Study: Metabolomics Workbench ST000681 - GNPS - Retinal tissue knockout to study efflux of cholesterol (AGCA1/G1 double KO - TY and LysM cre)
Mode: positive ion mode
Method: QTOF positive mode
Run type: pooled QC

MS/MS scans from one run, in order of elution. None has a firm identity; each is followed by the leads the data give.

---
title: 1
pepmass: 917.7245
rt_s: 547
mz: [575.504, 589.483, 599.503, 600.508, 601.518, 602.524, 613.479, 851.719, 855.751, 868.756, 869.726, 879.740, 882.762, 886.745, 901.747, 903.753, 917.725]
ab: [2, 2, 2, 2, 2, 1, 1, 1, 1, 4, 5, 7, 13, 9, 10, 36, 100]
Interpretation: Ion formula probably C57H98NaO7+. Another ion of the same compound would help confirm this.

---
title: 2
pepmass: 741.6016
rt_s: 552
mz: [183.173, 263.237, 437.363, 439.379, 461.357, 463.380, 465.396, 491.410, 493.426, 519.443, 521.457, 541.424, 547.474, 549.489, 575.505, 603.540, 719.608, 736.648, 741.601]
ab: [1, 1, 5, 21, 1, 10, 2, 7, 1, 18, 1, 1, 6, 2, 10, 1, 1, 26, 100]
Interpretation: Ion formula probably C45H82NaO6+. Likely class: Glycerolipids. A better scan would help confirm this.
Peak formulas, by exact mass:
741.601 = precursor
575.505 = C37H67O4+
549.489 = C35H65O4+
547.474 = C35H63O4+
519.443 = C33H59O4+
491.410 = C31H55O4+
465.396 = C29H53O4+
463.380 = C29H51O4+
439.379 = C27H51O4+
437.363 = C27H49O4+

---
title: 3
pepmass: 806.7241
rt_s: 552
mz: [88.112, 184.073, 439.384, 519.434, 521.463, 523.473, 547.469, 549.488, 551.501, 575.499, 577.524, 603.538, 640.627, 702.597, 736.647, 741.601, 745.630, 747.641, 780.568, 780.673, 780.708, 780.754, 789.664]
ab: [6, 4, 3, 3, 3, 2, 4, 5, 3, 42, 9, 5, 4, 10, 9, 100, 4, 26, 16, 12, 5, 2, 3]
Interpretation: Ion formula probably C50H96NO6+. Some main peaks are unassigned, so the spectrum may be mixed.

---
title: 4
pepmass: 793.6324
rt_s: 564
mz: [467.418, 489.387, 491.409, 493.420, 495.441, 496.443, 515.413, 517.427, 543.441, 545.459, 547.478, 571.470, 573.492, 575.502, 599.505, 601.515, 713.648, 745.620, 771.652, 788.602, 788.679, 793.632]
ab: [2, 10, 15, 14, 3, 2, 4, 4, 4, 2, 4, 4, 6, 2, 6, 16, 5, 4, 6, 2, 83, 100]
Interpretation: Ion formula probably C49H86NaO6+.

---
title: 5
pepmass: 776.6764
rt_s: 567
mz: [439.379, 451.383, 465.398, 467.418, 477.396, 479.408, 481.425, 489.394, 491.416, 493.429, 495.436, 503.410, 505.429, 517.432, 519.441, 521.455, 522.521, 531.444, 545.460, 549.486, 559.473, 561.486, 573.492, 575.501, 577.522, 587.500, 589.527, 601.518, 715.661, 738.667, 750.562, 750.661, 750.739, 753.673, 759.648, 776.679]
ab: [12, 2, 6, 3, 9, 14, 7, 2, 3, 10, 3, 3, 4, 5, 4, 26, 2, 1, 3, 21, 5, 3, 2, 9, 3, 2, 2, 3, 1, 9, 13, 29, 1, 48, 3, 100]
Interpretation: Ion formula C48H90NO6+; adduct and structure open.
Peak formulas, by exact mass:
776.679 = precursor
759.648 = C48H87O6+ (loss of NH3)
750.661 = C46H88NO6+ (loss of C2H2)
601.518 = C39H69O4+
587.500 = C38H67O4+
575.501 = C37H67O4+
561.486 = C36H65O4+
559.473 = C36H63O4+
549.486 = C35H65O4+
521.455 = C33H61O4+
519.441 = C33H59O4+
503.410 = C32H55O4+
489.394 = C31H53O4+
481.425 = C30H57O4+
479.408 = C30H55O4+
439.379 = C27H51O4+

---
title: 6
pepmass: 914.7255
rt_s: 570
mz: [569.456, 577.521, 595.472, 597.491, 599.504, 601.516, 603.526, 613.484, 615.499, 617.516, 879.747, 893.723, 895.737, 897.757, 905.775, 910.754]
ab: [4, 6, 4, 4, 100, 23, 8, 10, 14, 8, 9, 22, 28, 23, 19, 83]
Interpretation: Ion formula probably C59H96NO6+.

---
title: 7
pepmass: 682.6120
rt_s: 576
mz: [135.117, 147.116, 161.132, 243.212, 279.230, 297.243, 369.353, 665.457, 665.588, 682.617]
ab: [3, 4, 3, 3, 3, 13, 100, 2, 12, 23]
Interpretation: Ion formula C45H80NO3+; adduct and structure open.

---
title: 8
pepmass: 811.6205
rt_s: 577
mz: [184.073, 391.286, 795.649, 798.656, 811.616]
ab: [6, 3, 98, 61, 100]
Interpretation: Ion formula probably C49H88KO6+. Another ion of the same compound would help confirm this. Some main peaks are unassigned, so the spectrum may be mixed.

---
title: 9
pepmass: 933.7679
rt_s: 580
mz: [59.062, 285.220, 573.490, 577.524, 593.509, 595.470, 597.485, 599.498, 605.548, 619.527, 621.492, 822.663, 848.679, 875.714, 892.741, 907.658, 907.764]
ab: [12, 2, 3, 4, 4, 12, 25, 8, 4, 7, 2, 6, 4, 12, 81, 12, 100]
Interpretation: Ion formula probably C59H101N2O6+. Another ion of the same compound would help confirm this.
Peak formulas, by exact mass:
907.764 = C58H101NO6+•
892.741 = C57H98NO6+ (loss of C2H3N)
875.714 = C57H95O6+ (loss of C2H6N2)
822.663 = C52H88NO6+
619.527 = C39H71O5+
599.498 = C34H67N2O6+

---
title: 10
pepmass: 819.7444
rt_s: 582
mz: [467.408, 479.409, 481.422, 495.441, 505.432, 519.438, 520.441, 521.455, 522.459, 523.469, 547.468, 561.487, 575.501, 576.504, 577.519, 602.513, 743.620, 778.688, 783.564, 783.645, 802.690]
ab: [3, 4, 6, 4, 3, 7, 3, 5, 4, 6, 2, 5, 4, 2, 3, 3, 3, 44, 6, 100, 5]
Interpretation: Ion formula probably C52H99O6+. Some main peaks are unassigned, so the spectrum may be mixed.

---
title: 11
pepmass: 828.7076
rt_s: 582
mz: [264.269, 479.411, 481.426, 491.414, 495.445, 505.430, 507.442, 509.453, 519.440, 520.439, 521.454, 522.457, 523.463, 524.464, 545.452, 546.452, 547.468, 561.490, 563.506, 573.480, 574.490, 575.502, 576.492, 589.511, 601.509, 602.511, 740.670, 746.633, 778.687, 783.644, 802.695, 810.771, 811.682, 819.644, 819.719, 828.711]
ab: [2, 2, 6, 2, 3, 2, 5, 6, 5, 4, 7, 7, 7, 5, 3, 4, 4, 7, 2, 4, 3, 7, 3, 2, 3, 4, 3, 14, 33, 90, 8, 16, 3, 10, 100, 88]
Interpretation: Ion formula probably C52H94NO6+.

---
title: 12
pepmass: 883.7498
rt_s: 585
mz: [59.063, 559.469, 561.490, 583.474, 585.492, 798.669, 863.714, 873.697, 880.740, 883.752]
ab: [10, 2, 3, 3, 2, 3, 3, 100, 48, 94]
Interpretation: Ion formula C55H99N2O6+; adduct and structure open. Another ion of the same compound would help confirm this. Some main peaks are unassigned, so the spectrum may be mixed.

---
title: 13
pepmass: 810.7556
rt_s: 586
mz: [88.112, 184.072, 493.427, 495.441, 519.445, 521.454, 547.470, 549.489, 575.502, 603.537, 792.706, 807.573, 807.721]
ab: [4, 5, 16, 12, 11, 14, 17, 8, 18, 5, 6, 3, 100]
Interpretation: Ion formula C50H100NO6+; adduct and structure open. Some main peaks are unassigned, so the spectrum may be mixed.

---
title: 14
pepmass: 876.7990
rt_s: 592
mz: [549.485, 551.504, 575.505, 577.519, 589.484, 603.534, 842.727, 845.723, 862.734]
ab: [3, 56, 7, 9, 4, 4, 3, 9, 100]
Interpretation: Ion formula probably C55H106NO6+.

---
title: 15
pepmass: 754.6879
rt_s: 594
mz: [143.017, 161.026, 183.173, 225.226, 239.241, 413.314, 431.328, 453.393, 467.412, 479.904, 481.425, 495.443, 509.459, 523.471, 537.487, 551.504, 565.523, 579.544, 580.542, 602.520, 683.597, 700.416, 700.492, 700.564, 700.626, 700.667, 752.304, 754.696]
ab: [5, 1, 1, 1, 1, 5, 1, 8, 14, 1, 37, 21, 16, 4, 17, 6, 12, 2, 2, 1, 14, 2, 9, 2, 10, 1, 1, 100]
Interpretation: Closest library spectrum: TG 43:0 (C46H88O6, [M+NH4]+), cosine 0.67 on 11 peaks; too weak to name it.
